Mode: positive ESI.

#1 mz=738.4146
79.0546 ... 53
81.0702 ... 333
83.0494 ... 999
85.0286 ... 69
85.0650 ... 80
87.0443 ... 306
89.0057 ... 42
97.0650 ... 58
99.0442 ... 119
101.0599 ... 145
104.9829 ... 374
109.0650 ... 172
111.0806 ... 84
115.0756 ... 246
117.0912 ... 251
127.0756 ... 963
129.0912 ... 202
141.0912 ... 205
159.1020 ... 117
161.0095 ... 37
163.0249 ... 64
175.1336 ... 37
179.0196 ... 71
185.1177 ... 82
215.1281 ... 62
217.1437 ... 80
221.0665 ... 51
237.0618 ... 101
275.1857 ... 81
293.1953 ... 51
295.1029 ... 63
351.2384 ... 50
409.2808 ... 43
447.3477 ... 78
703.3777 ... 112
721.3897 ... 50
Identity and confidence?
Losses from the precursor: H2O + NH3 to 703.3777. Low-mass fragments fit 159.1020 C8H15O3+, 141.0912 C8H13O2+, 129.0912 C7H13O2+, 127.0756 C7H11O2+, 117.0912 C6H13O2+, 115.0756 C6H11O2+, 111.0806 C7H11O+, 109.0650 C7H9O+, 101.0599 C5H9O2+, 99.0442 C5H7O2+, 97.0650 C6H9O+, 87.0443 C4H7O2+, 85.0650 C5H9O+, 85.0286 C4H5O2+, 83.0494 C5H7O+, 81.0702 C6H9+, 79.0546 C6H7+. RT 528 s.

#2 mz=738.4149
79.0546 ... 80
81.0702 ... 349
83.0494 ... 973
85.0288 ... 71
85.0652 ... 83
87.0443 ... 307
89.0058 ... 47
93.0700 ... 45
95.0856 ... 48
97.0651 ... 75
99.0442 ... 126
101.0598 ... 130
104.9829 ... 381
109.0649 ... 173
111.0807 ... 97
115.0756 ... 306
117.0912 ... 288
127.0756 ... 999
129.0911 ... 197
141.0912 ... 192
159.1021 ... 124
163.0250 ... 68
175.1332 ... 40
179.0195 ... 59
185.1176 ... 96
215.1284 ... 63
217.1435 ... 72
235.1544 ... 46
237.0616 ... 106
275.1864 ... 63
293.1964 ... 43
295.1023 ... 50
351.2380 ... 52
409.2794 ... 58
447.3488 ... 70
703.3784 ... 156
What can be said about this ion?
Losses from the precursor: H2O + NH3 to 703.3784. Low-mass fragments fit 159.1021 C8H15O3+, 141.0912 C8H13O2+, 129.0911 C7H13O2+, 127.0756 C7H11O2+, 117.0912 C6H13O2+, 115.0756 C6H11O2+, 111.0807 C7H11O+, 109.0649 C7H9O+, 101.0598 C5H9O2+, 99.0442 C5H7O2+, 97.0651 C6H9O+, 87.0443 C4H7O2+, 85.0652 C5H9O+, 85.0288 C4H5O2+, 83.0494 C5H7O+, 81.0702 C6H9+, 79.0546 C6H7+. RT 534 s.

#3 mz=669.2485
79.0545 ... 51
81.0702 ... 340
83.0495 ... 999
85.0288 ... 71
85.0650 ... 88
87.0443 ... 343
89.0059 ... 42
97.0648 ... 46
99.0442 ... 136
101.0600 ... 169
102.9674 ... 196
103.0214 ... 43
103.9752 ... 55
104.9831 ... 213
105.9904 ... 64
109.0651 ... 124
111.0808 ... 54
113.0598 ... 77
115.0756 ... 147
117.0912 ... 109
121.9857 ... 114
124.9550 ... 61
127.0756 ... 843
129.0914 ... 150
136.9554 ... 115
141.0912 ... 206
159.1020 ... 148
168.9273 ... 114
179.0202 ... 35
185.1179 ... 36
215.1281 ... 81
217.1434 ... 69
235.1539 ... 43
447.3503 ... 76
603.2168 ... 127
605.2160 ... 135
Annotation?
Low-mass fragments fit 159.1020 C8H15O3+, 141.0912 C8H13O2+, 129.0914 C7H13O2+, 127.0756 C7H11O2+, 117.0912 C6H13O2+, 115.0756 C6H11O2+, 113.0598 C6H9O2+, 111.0808 C7H11O+, 109.0651 C7H9O+, 101.0600 C5H9O2+, 99.0442 C5H7O2+, 87.0443 C4H7O2+, 85.0650 C5H9O+, 85.0288 C4H5O2+, 83.0495 C5H7O+, 81.0702 C6H9+, 79.0545 C6H7+. RT 538 s.

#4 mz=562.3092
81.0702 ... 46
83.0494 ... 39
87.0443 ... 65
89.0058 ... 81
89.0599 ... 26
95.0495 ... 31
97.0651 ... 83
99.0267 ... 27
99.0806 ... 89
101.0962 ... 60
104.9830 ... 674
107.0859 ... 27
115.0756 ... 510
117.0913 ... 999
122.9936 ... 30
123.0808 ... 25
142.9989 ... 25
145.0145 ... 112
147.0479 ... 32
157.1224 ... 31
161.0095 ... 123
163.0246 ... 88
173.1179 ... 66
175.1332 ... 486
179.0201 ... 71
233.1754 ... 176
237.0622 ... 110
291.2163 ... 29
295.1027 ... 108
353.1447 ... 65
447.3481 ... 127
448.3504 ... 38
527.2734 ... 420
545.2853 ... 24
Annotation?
Ion formula probably C24H52NO9S2+. Estimated probability 0.68. RT 537 s.
Annotated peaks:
- 527.2734: C24H47O8S2+ (loss of H2O + NH3)
- 237.0622: C9H17O3S2+
- 233.1754: C12H25O4+
- 179.0201: C6H11O2S2+
- 175.1332: C9H19O3+
- 173.1179: C9H17O3+
- 161.0095: C6H9OS2+
- 145.0145: C6H9S2+
- 117.0913: C6H13O2+
- 115.0756: C6H11O2+
- 101.0962: C6H13O+
- 99.0806: C6H11O+
- 97.0651: C6H9O+
- 89.0058: C3H5OS+
- 87.0443: C4H7O2+
- 81.0702: C6H9+

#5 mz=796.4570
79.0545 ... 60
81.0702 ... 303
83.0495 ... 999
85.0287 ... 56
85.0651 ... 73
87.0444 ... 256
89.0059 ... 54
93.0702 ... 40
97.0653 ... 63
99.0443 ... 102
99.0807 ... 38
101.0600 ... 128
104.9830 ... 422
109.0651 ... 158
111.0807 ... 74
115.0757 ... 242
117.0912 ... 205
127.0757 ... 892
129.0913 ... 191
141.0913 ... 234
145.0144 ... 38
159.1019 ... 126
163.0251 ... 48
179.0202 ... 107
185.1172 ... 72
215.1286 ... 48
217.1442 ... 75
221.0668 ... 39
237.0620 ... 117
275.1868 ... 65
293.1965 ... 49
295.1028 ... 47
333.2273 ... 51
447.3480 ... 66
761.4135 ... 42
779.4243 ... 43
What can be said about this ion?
Low-mass fragments fit 159.1019 C8H15O3+, 141.0913 C8H13O2+, 129.0913 C7H13O2+, 127.0757 C7H11O2+, 117.0912 C6H13O2+, 115.0757 C6H11O2+, 111.0807 C7H11O+, 109.0651 C7H9O+, 101.0600 C5H9O2+, 99.0443 C5H7O2+, 97.0653 C6H9O+, 87.0444 C4H7O2+, 85.0651 C5H9O+, 85.0287 C4H5O2+, 83.0495 C5H7O+, 81.0702 C6H9+, 79.0545 C6H7+. RT 538 s.

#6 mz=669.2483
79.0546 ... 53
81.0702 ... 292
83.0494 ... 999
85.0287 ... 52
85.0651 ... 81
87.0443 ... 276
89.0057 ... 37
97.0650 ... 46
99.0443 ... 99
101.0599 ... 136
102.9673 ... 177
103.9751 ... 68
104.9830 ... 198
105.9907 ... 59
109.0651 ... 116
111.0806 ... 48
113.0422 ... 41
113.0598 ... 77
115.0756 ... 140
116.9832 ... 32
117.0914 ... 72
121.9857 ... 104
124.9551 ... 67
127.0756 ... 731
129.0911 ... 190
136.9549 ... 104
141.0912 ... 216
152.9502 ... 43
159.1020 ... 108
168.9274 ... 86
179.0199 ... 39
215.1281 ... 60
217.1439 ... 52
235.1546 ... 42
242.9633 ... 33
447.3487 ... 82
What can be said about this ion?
Low-mass fragments fit 159.1020 C8H15O3+, 141.0912 C8H13O2+, 129.0911 C7H13O2+, 127.0756 C7H11O2+, 117.0914 C6H13O2+, 115.0756 C6H11O2+, 113.0598 C6H9O2+, 109.0651 C7H9O+, 101.0599 C5H9O2+, 99.0443 C5H7O2+, 87.0443 C4H7O2+, 85.0651 C5H9O+, 85.0287 C4H5O2+, 83.0494 C5H7O+, 81.0702 C6H9+, 79.0546 C6H7+. RT 532 s.

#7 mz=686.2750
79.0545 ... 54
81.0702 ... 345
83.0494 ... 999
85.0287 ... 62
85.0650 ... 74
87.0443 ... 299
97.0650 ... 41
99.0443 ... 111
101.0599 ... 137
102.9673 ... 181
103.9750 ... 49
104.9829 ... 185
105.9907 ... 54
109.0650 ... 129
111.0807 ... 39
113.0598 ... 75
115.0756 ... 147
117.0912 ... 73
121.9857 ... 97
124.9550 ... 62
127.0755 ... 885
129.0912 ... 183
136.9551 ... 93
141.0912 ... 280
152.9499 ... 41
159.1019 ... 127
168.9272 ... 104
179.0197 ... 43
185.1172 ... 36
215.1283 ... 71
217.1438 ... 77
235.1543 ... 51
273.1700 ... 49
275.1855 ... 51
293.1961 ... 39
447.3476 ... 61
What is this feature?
Low-mass fragments fit 159.1019 C8H15O3+, 141.0912 C8H13O2+, 129.0912 C7H13O2+, 127.0755 C7H11O2+, 117.0912 C6H13O2+, 115.0756 C6H11O2+, 113.0598 C6H9O2+, 109.0650 C7H9O+, 101.0599 C5H9O2+, 99.0443 C5H7O2+, 87.0443 C4H7O2+, 85.0650 C5H9O+, 85.0287 C4H5O2+, 83.0494 C5H7O+, 81.0702 C6H9+, 79.0545 C6H7+. RT 532 s.

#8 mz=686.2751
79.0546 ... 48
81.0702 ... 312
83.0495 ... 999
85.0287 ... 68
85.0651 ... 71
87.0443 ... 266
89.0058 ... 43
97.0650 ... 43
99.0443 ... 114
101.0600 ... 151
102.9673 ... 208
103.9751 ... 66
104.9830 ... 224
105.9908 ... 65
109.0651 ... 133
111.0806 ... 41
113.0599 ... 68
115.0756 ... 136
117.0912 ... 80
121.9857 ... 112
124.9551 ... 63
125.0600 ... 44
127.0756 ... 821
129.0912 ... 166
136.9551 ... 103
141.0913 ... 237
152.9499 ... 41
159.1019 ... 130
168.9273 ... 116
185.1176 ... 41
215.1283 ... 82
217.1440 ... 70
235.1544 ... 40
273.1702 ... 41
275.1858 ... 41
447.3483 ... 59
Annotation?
Low-mass fragments fit 159.1019 C8H15O3+, 141.0913 C8H13O2+, 129.0912 C7H13O2+, 127.0756 C7H11O2+, 117.0912 C6H13O2+, 115.0756 C6H11O2+, 113.0599 C6H9O2+, 109.0651 C7H9O+, 101.0600 C5H9O2+, 99.0443 C5H7O2+, 87.0443 C4H7O2+, 85.0651 C5H9O+, 85.0287 C4H5O2+, 83.0495 C5H7O+, 81.0702 C6H9+. RT 526 s.

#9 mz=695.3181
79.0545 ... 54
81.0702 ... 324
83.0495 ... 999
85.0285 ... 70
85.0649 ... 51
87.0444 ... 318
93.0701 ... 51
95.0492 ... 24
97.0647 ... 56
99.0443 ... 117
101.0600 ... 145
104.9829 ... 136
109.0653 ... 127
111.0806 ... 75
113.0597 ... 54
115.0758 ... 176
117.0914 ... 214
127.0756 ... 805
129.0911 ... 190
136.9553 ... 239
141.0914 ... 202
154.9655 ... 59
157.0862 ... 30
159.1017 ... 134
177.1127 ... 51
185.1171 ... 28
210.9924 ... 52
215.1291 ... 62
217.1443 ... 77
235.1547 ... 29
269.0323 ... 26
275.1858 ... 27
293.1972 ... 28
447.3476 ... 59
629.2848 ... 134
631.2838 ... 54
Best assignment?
Low-mass fragments fit 159.1017 C8H15O3+, 141.0914 C8H13O2+, 129.0911 C7H13O2+, 127.0756 C7H11O2+, 117.0914 C6H13O2+, 115.0758 C6H11O2+, 113.0597 C6H9O2+, 111.0806 C7H11O+, 109.0653 C7H9O+, 101.0600 C5H9O2+, 99.0443 C5H7O2+, 93.0701 C7H9+, 87.0444 C4H7O2+, 85.0649 C5H9O+, 85.0285 C4H5O2+, 83.0495 C5H7O+, 81.0702 C6H9+, 79.0545 C6H7+. RT 529 s.

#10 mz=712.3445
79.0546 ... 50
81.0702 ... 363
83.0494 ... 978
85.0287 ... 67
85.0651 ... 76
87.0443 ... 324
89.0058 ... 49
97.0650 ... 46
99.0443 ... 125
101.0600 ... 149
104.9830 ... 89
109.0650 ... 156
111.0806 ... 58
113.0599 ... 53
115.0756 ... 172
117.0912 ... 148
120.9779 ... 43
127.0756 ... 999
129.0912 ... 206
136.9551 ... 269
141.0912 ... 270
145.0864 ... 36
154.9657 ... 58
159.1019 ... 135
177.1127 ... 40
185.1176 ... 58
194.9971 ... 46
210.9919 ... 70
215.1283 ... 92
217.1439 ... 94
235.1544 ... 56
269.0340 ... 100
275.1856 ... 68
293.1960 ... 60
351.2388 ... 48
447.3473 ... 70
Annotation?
Low-mass fragments fit 159.1019 C8H15O3+, 141.0912 C8H13O2+, 129.0912 C7H13O2+, 127.0756 C7H11O2+, 117.0912 C6H13O2+, 115.0756 C6H11O2+, 113.0599 C6H9O2+, 111.0806 C7H11O+, 109.0650 C7H9O+, 101.0600 C5H9O2+, 99.0443 C5H7O2+, 87.0443 C4H7O2+, 85.0651 C5H9O+, 85.0287 C4H5O2+, 83.0494 C5H7O+, 81.0702 C6H9+, 79.0546 C6H7+. RT 524 s.

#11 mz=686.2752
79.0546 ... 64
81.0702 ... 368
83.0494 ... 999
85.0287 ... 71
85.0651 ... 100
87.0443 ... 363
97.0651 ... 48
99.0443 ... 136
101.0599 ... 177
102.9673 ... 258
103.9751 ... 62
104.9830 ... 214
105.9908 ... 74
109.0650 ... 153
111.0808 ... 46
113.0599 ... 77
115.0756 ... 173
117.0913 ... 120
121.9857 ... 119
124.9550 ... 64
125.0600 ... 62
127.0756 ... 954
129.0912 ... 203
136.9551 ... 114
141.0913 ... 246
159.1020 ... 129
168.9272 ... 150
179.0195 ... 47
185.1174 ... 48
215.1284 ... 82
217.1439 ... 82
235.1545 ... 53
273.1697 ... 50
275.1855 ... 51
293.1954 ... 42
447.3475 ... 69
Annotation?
Low-mass fragments fit 159.1020 C8H15O3+, 141.0913 C8H13O2+, 129.0912 C7H13O2+, 127.0756 C7H11O2+, 125.0600 C7H9O2+, 117.0913 C6H13O2+, 115.0756 C6H11O2+, 113.0599 C6H9O2+, 109.0650 C7H9O+, 101.0599 C5H9O2+, 99.0443 C5H7O2+, 87.0443 C4H7O2+, 85.0651 C5H9O+, 85.0287 C4H5O2+, 83.0494 C5H7O+, 81.0702 C6H9+, 79.0546 C6H7+. RT 538 s.

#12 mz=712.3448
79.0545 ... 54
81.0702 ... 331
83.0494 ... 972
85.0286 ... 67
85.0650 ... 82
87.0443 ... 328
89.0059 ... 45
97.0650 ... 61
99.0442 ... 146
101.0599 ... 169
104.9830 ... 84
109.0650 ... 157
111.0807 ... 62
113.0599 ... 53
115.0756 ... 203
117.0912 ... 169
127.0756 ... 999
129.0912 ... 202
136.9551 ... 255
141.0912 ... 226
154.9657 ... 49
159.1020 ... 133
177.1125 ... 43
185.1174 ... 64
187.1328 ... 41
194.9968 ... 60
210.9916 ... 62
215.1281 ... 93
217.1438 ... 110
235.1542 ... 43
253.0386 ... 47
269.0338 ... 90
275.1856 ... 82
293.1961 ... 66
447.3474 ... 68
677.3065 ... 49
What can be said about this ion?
Low-mass fragments fit 159.1020 C8H15O3+, 141.0912 C8H13O2+, 129.0912 C7H13O2+, 127.0756 C7H11O2+, 117.0912 C6H13O2+, 115.0756 C6H11O2+, 113.0599 C6H9O2+, 111.0807 C7H11O+, 109.0650 C7H9O+, 101.0599 C5H9O2+, 99.0442 C5H7O2+, 97.0650 C6H9O+, 87.0443 C4H7O2+, 85.0650 C5H9O+, 85.0286 C4H5O2+, 83.0494 C5H7O+, 81.0702 C6H9+, 79.0545 C6H7+. Candidate ion formulas, none certain: C37H50N3O11+ 0.32; C28H60NO15P2+ 0.08. RT 530 s.

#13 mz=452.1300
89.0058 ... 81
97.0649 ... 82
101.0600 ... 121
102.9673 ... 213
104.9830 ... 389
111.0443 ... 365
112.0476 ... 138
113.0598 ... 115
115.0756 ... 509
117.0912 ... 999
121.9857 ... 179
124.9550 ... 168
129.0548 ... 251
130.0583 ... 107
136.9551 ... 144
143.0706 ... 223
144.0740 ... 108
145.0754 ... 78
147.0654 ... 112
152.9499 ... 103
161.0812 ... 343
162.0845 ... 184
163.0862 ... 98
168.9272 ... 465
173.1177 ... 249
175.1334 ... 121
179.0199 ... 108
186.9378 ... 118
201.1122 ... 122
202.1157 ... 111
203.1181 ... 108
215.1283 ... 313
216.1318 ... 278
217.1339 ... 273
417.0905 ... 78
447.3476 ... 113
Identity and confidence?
Low-mass fragments fit 173.1177 C9H17O3+, 161.0812 C7H13O4+, 143.0706 C7H11O3+, 129.0548 C6H9O3+, 117.0912 C6H13O2+, 115.0756 C6H11O2+, 113.0598 C6H9O2+, 111.0443 C6H7O2+, 101.0600 C5H9O2+, 97.0649 C6H9O+. RT 525 s.

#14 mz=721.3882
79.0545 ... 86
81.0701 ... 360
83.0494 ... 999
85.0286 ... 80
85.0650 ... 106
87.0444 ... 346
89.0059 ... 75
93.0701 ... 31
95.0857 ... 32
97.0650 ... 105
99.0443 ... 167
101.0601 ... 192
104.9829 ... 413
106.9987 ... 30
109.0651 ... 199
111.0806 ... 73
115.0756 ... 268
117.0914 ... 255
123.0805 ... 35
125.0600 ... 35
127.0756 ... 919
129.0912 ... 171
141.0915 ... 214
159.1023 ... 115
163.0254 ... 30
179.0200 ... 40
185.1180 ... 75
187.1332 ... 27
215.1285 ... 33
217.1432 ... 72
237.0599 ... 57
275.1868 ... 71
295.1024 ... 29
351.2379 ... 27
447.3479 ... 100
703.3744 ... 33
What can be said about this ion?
Low-mass fragments fit 159.1023 C8H15O3+, 141.0915 C8H13O2+, 129.0912 C7H13O2+, 127.0756 C7H11O2+, 117.0914 C6H13O2+, 115.0756 C6H11O2+, 111.0806 C7H11O+, 109.0651 C7H9O+, 101.0601 C5H9O2+, 99.0443 C5H7O2+, 97.0650 C6H9O+, 87.0444 C4H7O2+, 85.0650 C5H9O+, 85.0286 C4H5O2+, 83.0494 C5H7O+, 81.0701 C6H9+, 79.0545 C6H7+. Candidate ion formulas, none certain: C32H65O13S2+ 0.16. RT 530 s.

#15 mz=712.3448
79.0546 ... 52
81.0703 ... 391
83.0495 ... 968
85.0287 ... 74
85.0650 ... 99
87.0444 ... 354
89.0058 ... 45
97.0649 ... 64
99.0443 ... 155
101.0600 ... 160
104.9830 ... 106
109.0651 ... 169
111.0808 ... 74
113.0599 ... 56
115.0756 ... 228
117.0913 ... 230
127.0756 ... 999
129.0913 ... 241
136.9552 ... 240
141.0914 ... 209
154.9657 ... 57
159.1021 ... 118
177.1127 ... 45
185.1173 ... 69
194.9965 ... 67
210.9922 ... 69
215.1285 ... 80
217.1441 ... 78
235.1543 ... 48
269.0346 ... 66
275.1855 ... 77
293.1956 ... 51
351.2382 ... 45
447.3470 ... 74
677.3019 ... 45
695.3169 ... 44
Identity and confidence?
Low-mass fragments fit 159.1021 C8H15O3+, 141.0914 C8H13O2+, 129.0913 C7H13O2+, 127.0756 C7H11O2+, 117.0913 C6H13O2+, 115.0756 C6H11O2+, 113.0599 C6H9O2+, 111.0808 C7H11O+, 109.0651 C7H9O+, 101.0600 C5H9O2+, 99.0443 C5H7O2+, 97.0649 C6H9O+, 87.0444 C4H7O2+, 85.0650 C5H9O+, 85.0287 C4H5O2+, 83.0495 C5H7O+, 81.0703 C6H9+, 79.0546 C6H7+. Candidate ion formulas, none certain: C37H50N3O11+ 0.24. RT 536 s.

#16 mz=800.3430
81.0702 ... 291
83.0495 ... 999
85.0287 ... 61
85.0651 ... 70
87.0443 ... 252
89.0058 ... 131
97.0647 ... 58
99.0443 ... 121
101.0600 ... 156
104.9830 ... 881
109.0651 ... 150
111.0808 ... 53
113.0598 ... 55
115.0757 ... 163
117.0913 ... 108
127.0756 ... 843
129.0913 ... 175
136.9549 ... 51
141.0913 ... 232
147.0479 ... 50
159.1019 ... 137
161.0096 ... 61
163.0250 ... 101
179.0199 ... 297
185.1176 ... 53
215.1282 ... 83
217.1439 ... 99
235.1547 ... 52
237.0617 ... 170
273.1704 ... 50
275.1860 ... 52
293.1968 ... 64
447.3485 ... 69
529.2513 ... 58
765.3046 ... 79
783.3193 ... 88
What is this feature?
Low-mass fragments fit 159.1019 C8H15O3+, 141.0913 C8H13O2+, 129.0913 C7H13O2+, 127.0756 C7H11O2+, 117.0913 C6H13O2+, 115.0757 C6H11O2+, 113.0598 C6H9O2+, 111.0808 C7H11O+, 109.0651 C7H9O+, 101.0600 C5H9O2+, 99.0443 C5H7O2+, 97.0647 C6H9O+, 87.0443 C4H7O2+, 85.0651 C5H9O+, 85.0287 C4H5O2+, 83.0495 C5H7O+, 81.0702 C6H9+. RT 545 s.

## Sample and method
Source given for the study: environmental samples
Instrument: Q Exactive
Study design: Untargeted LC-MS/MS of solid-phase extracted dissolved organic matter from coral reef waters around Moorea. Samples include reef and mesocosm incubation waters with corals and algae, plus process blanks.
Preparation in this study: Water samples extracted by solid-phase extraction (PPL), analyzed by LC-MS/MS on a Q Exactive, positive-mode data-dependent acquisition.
Extract: solid-phase extraction (PPL)
Material: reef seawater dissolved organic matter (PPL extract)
Setting: coral reef, Moorea
Data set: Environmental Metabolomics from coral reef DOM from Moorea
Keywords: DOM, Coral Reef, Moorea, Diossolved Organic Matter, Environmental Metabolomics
